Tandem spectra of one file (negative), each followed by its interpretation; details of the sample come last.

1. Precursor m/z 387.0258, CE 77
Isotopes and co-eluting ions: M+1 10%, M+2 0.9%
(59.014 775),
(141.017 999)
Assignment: Probably not a sample metabolite as such: salt cluster ion, C10H15O10Na4-. It comes off at 6.5 min.

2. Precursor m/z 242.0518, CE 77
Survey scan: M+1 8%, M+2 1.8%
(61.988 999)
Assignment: Best ion formula, uncertain: C6H12NO9-. This scan alone may not settle the call. It comes off at 5.7 min.

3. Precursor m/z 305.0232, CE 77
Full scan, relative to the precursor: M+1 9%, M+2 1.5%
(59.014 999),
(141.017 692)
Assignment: Probably not a sample metabolite as such: salt cluster ion, C8H12O8Na3-. It comes off at 6.5 min.

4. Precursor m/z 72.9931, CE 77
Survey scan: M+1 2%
(44.998 170) "CHO2- (loss of CO)",
(46.313 17),
(46.796 16),
(54.314 15),
(58.836 16),
(59.341 15),
(72.993 999) "C2HO3- (precursor)"
Assignment: The ion is C2HO3-. This scan alone may not settle the call. It comes off at 5.9 min.
Candidates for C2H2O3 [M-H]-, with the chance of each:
  glyoxylate, O=CC(=O)O, p=0.19
  something else, p=0.81

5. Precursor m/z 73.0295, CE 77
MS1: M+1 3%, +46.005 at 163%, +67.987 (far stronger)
(44.998 82) "CHO2- (loss of C2H4)",
(58.834 10),
(73.030 999) "C3H5O2- (precursor)"
Assignment: The ion is C3H5O2-. This scan alone may not settle the call. It comes off at 6.3 min.
Candidates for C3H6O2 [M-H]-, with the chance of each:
  propionate, CCC(=O)O, p=0.26
  something else, p=0.74

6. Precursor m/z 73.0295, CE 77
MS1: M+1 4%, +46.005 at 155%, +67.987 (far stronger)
(44.998 119) "CHO2- (loss of C2H4)",
(45.503 11),
(49.394 13),
(54.343 11),
(58.297 11),
(60.844 12),
(66.239 11),
(69.427 11),
(73.030 999) "C3H5O2- (precursor)"
Assignment: The ion is C3H5O2-. This scan alone may not settle the call. It comes off at 6.1 min.
Candidates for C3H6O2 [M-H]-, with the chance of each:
  propionate, CCC(=O)O, p=0.29
  something else, p=0.71

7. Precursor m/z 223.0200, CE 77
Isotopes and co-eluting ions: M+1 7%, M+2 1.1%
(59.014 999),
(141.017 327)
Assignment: Probably not a sample metabolite as such: salt cluster ion, C6H9O6Na2-. It comes off at 6.4 min.

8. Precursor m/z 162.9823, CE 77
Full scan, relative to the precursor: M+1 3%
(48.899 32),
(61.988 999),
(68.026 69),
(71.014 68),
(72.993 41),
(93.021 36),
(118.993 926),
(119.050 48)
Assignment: Best ion formula, uncertain: C3F5O2-. The call may need more than this one scan. Some main peaks are unassigned, so the spectrum may be mixed. It comes off at 5.9 min.

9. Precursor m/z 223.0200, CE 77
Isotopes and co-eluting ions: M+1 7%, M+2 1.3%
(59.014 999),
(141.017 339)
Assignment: Probably not a sample metabolite as such: salt cluster ion, C6H9O6Na2-. It comes off at 6.5 min.

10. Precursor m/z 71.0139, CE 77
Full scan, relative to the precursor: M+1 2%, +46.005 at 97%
(41.003 211) "C2HO- (loss of CH2O)",
(43.019 60) "C2H3O- (loss of CO)",
(44.887 45),
(45.390 33),
(49.920 37),
(58.920 42),
(66.963 40),
(71.014 999) "C3H3O2- (precursor)"
Assignment: The ion is C3H3O2-. It comes off at 5.9 min.

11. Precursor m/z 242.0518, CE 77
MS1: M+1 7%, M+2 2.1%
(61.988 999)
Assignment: Best ion formula, uncertain: C6H12NO9-. This scan alone may not settle the call. It comes off at 5.7 min.

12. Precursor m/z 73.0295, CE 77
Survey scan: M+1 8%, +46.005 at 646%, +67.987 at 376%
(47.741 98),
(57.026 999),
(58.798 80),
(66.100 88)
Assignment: The ion is C3H5O2-. This scan alone may not settle the call. Some main peaks are unassigned, so the spectrum may be mixed. It comes off at 5.7 min.

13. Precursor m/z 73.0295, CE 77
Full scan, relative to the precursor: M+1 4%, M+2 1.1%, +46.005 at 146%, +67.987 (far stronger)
(44.998 83) "CHO2- (loss of C2H4)",
(45.888 11),
(60.621 12),
(73.029 999) "C3H5O2- (precursor)"
Assignment: The ion is C3H5O2-. This scan alone may not settle the call. It comes off at 6.2 min.
Candidates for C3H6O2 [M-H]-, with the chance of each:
  propionate, CCC(=O)O, p=0.26
  something else, p=0.74

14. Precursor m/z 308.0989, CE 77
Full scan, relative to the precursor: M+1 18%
(128.035 999) "C5H6NO3-"
Assignment: Best ion formula, uncertain: C11H18NO9-. It comes off at 5.8 min.
Candidates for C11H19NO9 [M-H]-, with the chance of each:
  NC(CCC(=O)OC1OC(CO)C(O)C(O)C1O)C(=O)O, p=0.13
  something else, p=0.87

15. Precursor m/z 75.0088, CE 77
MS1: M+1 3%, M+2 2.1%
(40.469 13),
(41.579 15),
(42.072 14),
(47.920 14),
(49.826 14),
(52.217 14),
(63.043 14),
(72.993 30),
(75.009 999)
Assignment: Ion C2H3O3-, likely [M-H]- of C2H4O3; structure open. It comes off at 5.9 min.

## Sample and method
Species: Mus musculus
Acquired on: Thermo orbitrap exploris 240
Time: 2 h
Treatment: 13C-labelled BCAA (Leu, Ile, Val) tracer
Genotype: control (empty vector)
Material: differentiated brown adipocytes
Sample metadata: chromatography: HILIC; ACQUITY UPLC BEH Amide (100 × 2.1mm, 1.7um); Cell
Project: 13C BCAA tracing in differentiated brown adipocyte
Repository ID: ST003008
